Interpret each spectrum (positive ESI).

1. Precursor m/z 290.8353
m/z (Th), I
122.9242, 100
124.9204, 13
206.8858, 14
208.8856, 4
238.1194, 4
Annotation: Likely inorganic or metal-containing ion. (p = 0.80). Elutes at 45 s.

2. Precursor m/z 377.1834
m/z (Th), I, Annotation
107.0874, 18, C5H12FO+
121.0648, 100, C8H9O+
121.1008, 29, 
122.0724, 16, 
133.1046, 19, 
135.0758, 15, 
145.1013, 18, 
147.0815, 79, C10H11O+
157.1026, 15, 
159.0800, 35, C11H11O+
173.0576, 22, C9H8F3+
173.0937, 20, 
173.1226, 16, 
185.1112, 16, 
187.1122, 32, C13H15O+
253.1570, 38, C18H21O+
255.1655, 24, 
273.1805, 31, 
281.1529, 56, C17H20F3+ (C4H4N2O lost)
283.1684, 30, C17H22F3+ (C4H2N2O lost)
309.1515, 15, 
315.1900, 57, C19H24FN2O+ (C2F2 lost)
Annotation: Best ion formula, uncertain: C21H24F3N2O+. (p = 0.58). Elutes at 565 s.
Structure candidates for C21H23F3N2O [M+H]+, most likely first: COc1ccc2c(c1)CCC1C2CCC2(C)c3[nH]nc(C(F)(F)F)c3CC12: 32%; something else: 68%

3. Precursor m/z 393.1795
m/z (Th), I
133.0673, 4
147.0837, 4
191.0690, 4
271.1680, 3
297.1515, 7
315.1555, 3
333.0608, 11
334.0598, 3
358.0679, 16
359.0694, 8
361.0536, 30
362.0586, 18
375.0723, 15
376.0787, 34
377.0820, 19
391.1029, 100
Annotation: Probably not a sample metabolite as such: iron adduct ion, FeC16H35NO6+. (p = 0.56). Elutes at 642 s.

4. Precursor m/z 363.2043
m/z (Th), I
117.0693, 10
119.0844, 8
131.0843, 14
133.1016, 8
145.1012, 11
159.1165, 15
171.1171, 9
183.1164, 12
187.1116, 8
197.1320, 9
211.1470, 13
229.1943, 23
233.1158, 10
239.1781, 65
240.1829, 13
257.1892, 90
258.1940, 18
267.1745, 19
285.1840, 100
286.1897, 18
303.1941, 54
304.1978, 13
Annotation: Probably not a sample metabolite as such: calcium adduct ion, CaC16H35O6+. (p = 0.50). Elutes at 798 s.

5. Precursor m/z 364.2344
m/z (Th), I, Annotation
95.0848, 23, C7H11+
119.0860, 33, C9H11+
131.0860, 15, C10H11+
133.1012, 60, C10H13+
145.0989, 23, 
147.1181, 18, C11H15+
159.1172, 20, C12H15+
173.1317, 44, C13H17+
175.1465, 67, C13H19+
187.1488, 18, C14H19+
201.1254, 13, C14H17O+
213.1610, 28, C16H21+
219.1376, 100, C14H19O2+
220.1390, 17, 
241.1987, 22, 
271.2107, 16, 
287.1999, 81, 
288.2051, 16, 
301.2144, 45, 
302.2179, 13, 
303.2323, 31, 
315.1958, 20, 
Annotation: Best ion formula, uncertain: C17H34NO7+. The call may need more than this one scan. (p = 0.58). Elutes at 1003 s.

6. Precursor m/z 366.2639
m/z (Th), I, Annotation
95.0850, 5, C7H11+
97.1011, 13, C7H13+
105.0685, 7, C8H9+
119.0864, 11, C9H11+
125.0961, 7, C8H13O+
133.1013, 55, C10H13+
134.1041, 6, 
139.1111, 6, C9H15O+
145.1008, 15, C11H13+
147.1164, 17, C11H15+
153.1277, 7, C10H17O+
157.1206, 6, C9H17O2+
173.1331, 5, C13H17+
215.1786, 7, C16H23+
243.2110, 6, C18H27+
253.1953, 10, C19H25+
271.2044, 21, C19H27O+ (C2H9NO3 lost)
272.2082, 5, 
289.2169, 19, C19H29O2+ (C2H7NO2 lost)
290.2127, 5, C18H28NO2+ (C3H8O2 lost)
303.2315, 100, C20H31O2+ (CH5NO2 lost)
304.2353, 23, 
Annotation: Best ion formula, uncertain: C21H36NO4+. (p = 0.63). Elutes at 1026 s.

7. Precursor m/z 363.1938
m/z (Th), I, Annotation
117.0663, 4, C4H9N2O2+
121.0618, 28, C3H9N2O3+
121.1012, 14, C9H13+
123.1139, 5, 
135.0853, 6, 
137.1267, 5, 
145.0633, 7, C10H9O+
147.0801, 100, C10H11O+
148.0827, 15, 
159.1218, 6, 
161.0909, 6, C6H13N2O3+
163.1136, 6, 
187.1109, 5, C13H15O+
190.1182, 6, 
205.1390, 5, 
243.1713, 8, 
257.1838, 6, 
262.1142, 8, 
267.1786, 9, 
285.1833, 12, 
288.8181, 5, 
317.2096, 10, 
Annotation: Best ion formula, uncertain: C19H27N2O5+. (p = 0.63). Elutes at 1231 s.

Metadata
Species: Eremophila simulans
Instrument: micrOTOF-Q II
Study design: Leaf extracts of 291 species and subspecies of the plant tribe Myoporeae, mainly Eremophila, were profiled by untargeted LC-MS/MS to build a molecular network of chemical diversity. Samples are grouped by phylogenetic clade, leaf traits, pollination, distribution and traditional use. Pooled QC samples are included.
Sample: material: leaf extract; setting: eremean; phylogenetic clade: h12
Study: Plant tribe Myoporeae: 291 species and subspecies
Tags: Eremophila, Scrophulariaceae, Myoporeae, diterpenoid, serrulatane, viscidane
